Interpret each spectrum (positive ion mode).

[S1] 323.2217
Main peaks [>15%] | 85.102 [C6H13+], 89.060, 90.064, 133.086, 151.097 [C6H15O4+], 152.100, 306.273
Other peaks [<15%] | 86.105, 95.086, 107.071 [C4H11O3+], 107.086, 133.065, 134.089, 165.091, 193.122 [C12H17O2+], 291.196 [C18H27O3+]
-> Ion formula probably C19H31O4+. Elutes at 647 s.

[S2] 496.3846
Main peaks [>15%] | 75.045 [C3H7O2+], 83.050 [C5H7O+], 85.029 [C4H5O2+], 89.060 [C4H9O2+], 93.055 [C3H9O3+], 99.045 [C5H7O2+], 101.060 [C5H9O2+], 104.108, 111.044 [C6H7O2+], 125.060 [C7H9O2+], 133.086 [C6H13O3+], 143.070 [C7H11O3+], 151.097 [C6H15O4+], 175.097 [C8H15O4+], 305.268
Other peaks [<15%] | 81.070 [C6H9+], 85.065 [C5H9O+], 85.102 [C6H13+], 87.045 [C4H7O2+], 95.050, 95.086 [C7H11+], 97.065 [C6H9O+], 103.076, 107.071, 113.060 [C6H9O2+], 115.076 [C6H11O2+], 121.101, 131.070 [C6H11O3+], 133.102, 157.086 [C8H13O3+], 184.074, 192.123, 317.305, 319.285 [C18H39O4+], 458.377
-> Ion formula probably C25H54NO8+. This scan alone may not settle the call. Elutes at 647 s.

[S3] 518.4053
Main peaks [>15%] | 104.107 [C5H14NO+], 132.102 [C6H14NO2+], 518.405 [precursor]
Other peaks [<15%] | 86.097, 329.224
-> Tentatively LDGCC 18:0, CCCCCCCCCCCCCCCCCC(=O)OCC(O)COC(OCC[N+](C)(C)C)C(=O)[O-] or a related isomer (C28H55NO7, [M+H]+). Elutes at 648 s.
Candidates for C28H55NO7 [M+H]+, with the chance of each: LDGCC 18:0, CCCCCCCCCCCCCCCCCC(=O)OCC(O)COC(OCC[N+](C)(C)C)C(=O)[O-], p=61%; none of these, p=39%

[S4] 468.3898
Main peaks [>15%] | 85.102 [C6H13+], 89.060, 95.086 [C7H11+], 98.985, 133.086, 143.070 [C7H11O3+], 155.010, 283.175 [C12H27O7+], 314.277, 450.269
Other peaks [<15%] | 81.071 [C6H9+], 83.050 [C5H7O+], 83.086 [C6H11+], 93.070 [C7H9+], 96.089, 97.065 [C6H9O+], 97.102 [C7H13+], 99.045 [C5H7O2+], 105.071 [C8H9+], 107.086 [C8H11+], 109.102 [C8H13+], 111.117 [C8H15+], 119.086 [C9H11+], 121.101 [C9H13+], 125.060 [C7H9O2+], 133.102 [C10H13+], 135.117 [C10H15+], 145.101 [C11H13+], 151.097 [C6H15O4+], 156.014, 175.113 [C12H15O+], 175.149 [C13H19+], 177.112, 313.273, 433.297, 451.361
-> C24H54NO7+; most likely C24H50O7 as [M+NH4]+. No structure assigned. Elutes at 648 s.
Candidates for C24H50O7 [M+NH4]+, with the chance of each: Hexaethylene glycol monododecyl ether, CCCCCCCCCCCCOCCOCCOCCOCCOCCOCCO, p=46%; none of these, p=54%

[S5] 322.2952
Main peaks [>15%] | 85.102 [C6H13+], 89.060, 133.086, 151.097 [C6H15O4+], 305.269 [C17H37O4+]
Other peaks [<15%] | 107.071 [C4H11O3+], 234.157
-> Tentatively 2-[2-(2-undecoxyethoxy)ethoxy]ethanol, CCCCCCCCCCCOCCOCCOCCO or a related isomer (C17H36O4, [M+NH4]+). Class: Organooxygen compounds. Elutes at 649 s.
Candidates for C17H36O4 [M+NH4]+, with the chance of each: 2-[2-(2-undecoxyethoxy)ethoxy]ethanol, CCCCCCCCCCCOCCOCCOCCO, p=69%; 2-[2-[2-(9-methyldecoxy)ethoxy]ethoxy]ethanol, CC(C)CCCCCCCCOCCOCCOCCO, p=7%; none of these, p=24%

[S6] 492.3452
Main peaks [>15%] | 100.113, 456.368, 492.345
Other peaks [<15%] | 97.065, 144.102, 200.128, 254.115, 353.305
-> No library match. Formula: undetermined. Small ions: 100.113 C6H14N+, 97.065 C6H9O+. Elutes at 649 s.

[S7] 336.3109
Main peaks [>15%] | 85.102 [C6H13+], 89.060, 133.086, 151.097 [C6H15O4+], 319.283
Other peaks [<15%] | 81.071 [C6H9+], 83.086 [C6H11+], 87.081 [C5H11O+], 93.070, 95.086 [C7H11+], 97.102 [C7H13+], 100.076, 103.076 [C5H11O2+], 107.071 [C4H11O3+], 107.086, 109.102 [C8H13+], 111.117, 121.102, 123.117, 135.117, 171.101, 189.112, 220.142, 243.232 [C15H31O2+], 248.173, 251.201
-> Likely Triethylene Glycol Monododecyl Ether, CCCCCCCCCCCCOCCOCCOCCO or a close isomer (C18H38O4, [M+NH4]+). Elutes at 650 s.
Candidates for C18H38O4 [M+NH4]+, with the chance of each: Triethylene Glycol Monododecyl Ether, CCCCCCCCCCCCOCCOCCOCCO, p=76%; 2-[2-[2-(3-methylundecoxy)ethoxy]ethoxy]ethanol, CCCCCCCCC(C)CCOCCOCCOCCO, p=3%; none of these, p=21%

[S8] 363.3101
Main peaks [>15%] | 85.102 [C6H13+], 89.060, 133.086, 195.123 [C8H19O5+]
Other peaks [<15%] | 107.071 [C4H11O3+], 151.097 [C6H15O4+], 177.112, 363.310 [precursor]
-> Tentatively 3,6,9,12-Tetraoxatetracosan-1-ol, CCCCCCCCCCCCOCCOCCOCCOCCO or a related isomer (C20H42O5, [M+H]+). Elutes at 653 s.
Candidates for C20H42O5 [M+H]+, with the chance of each: 3,6,9,12-Tetraoxatetracosan-1-ol, CCCCCCCCCCCCOCCOCCOCCOCCO, p=30%; 2-[2-[2-[2-(3-methylundecoxy)ethoxy]ethoxy]ethoxy]ethanol, CCCCCCCCC(C)CCOCCOCCOCCOCCO, p=3%; none of these, p=67%

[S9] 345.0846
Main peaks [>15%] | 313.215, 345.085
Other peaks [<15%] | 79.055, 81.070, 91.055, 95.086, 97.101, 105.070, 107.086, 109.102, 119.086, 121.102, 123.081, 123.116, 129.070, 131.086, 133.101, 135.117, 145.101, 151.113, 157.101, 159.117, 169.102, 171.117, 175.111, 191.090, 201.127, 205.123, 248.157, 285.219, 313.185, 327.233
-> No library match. Formula: undetermined. Small ions: 151.113 C10H15O+, 135.117 C10H15+, 131.086 C10H11+, 129.070 C10H9+, 123.081 C8H11O+, 121.102 C9H13+, 119.086 C9H11+, 109.102 C8H13+, 107.086 C8H11+, 105.070 C8H9+, 97.101 C7H13+, 95.086 C7H11+, 91.055 C7H7+, 81.070 C6H9+, 79.055 C6H7+. Possible markers: 91.055 (benzyl or tropylium). Elutes at 654 s.

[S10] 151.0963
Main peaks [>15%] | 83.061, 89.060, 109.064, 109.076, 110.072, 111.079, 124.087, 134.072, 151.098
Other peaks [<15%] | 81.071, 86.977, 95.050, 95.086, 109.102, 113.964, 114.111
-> Composition C6H15O4+; not identified further. This scan alone may not settle the call. Elutes at 654 s.

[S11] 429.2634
Main peaks [>15%] | 81.070 [C6H9+], 95.086 [C7H11+], 107.086 [C8H11+], 109.102 [C8H13+], 133.102 [C10H13+], 379.227, 411.252, 429.263 [precursor]
Other peaks [<15%] | 85.029 [C4H5O2+], 93.070 [C7H9+], 97.065 [C6H9O+], 105.070 [C8H9+], 109.065 [C7H9O+], 119.086 [C9H11+], 121.101 [C9H13+], 123.081 [C8H11O+], 135.117 [C10H15+], 143.085 [C11H11+], 145.101 [C11H13+], 157.101 [C12H13+], 159.117 [C12H15+], 161.096 [C11H13O+], 165.092 [C10H13O2+], 171.117 [C13H15+], 173.096 [C12H13O+], 175.113 [C12H15O+], 213.165 [C16H21+], 215.143 [C15H19O+], 223.149 [C17H19+], 333.223 [C24H29O+], 351.232, 357.242, 361.218 [C25H29O2+], 365.248 [C25H33O2+], 393.242, 397.238 [C25H33O4+]
-> Composition C26H37O5+; not identified further. Elutes at 656 s.

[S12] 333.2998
Main peaks [>15%] | 83.086 [C6H11+], 85.102 [C6H13+], 89.060, 151.097 [C6H15O4+], 301.216
Other peaks [<15%] | 81.070 [C6H9+], 91.055 [C7H7+], 95.086 [C7H11+], 97.065 [C6H9O+], 97.101 [C7H13+], 104.968, 105.070 [C8H9+], 107.086 [C8H11+], 109.102 [C8H13+], 117.056 [C5H9O3+], 119.086 [C9H11+], 121.101 [C9H13+], 122.979, 133.086, 133.101 [C10H13+], 135.080, 145.101, 147.117 [C11H15+], 149.096, 157.101, 159.117, 161.133 [C12H17+], 171.117, 173.133, 175.111, 185.133, 189.127, 231.139, 255.210, 273.221, 301.182
-> Tentatively 2-[2-(2-tridecoxyethoxy)ethoxy]ethanol, CCCCCCCCCCCCCOCCOCCOCCO or a related isomer (C19H40O4, [M+H]+). Elutes at 657 s.
Candidates for C19H40O4 [M+H]+, with the chance of each: 2-[2-(2-tridecoxyethoxy)ethoxy]ethanol, CCCCCCCCCCCCCOCCOCCOCCO, p=17%; none of these, p=83%

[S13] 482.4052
Main peaks [>15%] | 89.060, 133.086, 177.112, 283.175 [C12H27O7+]
Other peaks [<15%] | 85.102 [C6H13+], 239.149, 465.377
-> C25H56NO7+; most likely C25H52O7 as [M+NH4]+. No structure assigned. Elutes at 661 s.
Candidates for C25H52O7 [M+NH4]+, with the chance of each: CCCCCCCCCCCCCOCCOCCOCCOCCOCCOCCO, p=27%; CCCCCCCCCCCC(C)OCCOCCOCCOCCOCCOCCO (in silico), p=8%; none of these, p=65%

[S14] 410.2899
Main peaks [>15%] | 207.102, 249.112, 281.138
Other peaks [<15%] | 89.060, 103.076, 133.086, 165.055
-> Ion formula probably C23H40NO5+. This scan alone may not settle the call. Much of the strong signal is not assigned to this ion. Elutes at 661 s.

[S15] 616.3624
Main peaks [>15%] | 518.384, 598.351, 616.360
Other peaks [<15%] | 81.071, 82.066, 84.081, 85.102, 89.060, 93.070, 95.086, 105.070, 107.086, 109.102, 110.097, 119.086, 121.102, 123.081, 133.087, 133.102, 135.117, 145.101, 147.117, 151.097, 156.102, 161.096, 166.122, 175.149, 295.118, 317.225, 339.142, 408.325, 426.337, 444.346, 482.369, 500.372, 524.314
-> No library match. Ranked ion formulas (unconfirmed): C31H55NO9P+ 0.27. Small ions: 156.102 C8H14NO2+, 147.117 C11H15+, 119.086 C9H11+, 107.086 C8H11+, 95.086 C7H11+, 89.060 C4H9O2+, 81.071 C6H9+. Elutes at 664 s.

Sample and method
Source given for the study: environmental samples
Mass spectrometer: Q Exactive
Preparation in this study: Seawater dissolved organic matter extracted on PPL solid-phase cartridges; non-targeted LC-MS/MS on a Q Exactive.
Extract: PPL solid-phase extraction
Setting: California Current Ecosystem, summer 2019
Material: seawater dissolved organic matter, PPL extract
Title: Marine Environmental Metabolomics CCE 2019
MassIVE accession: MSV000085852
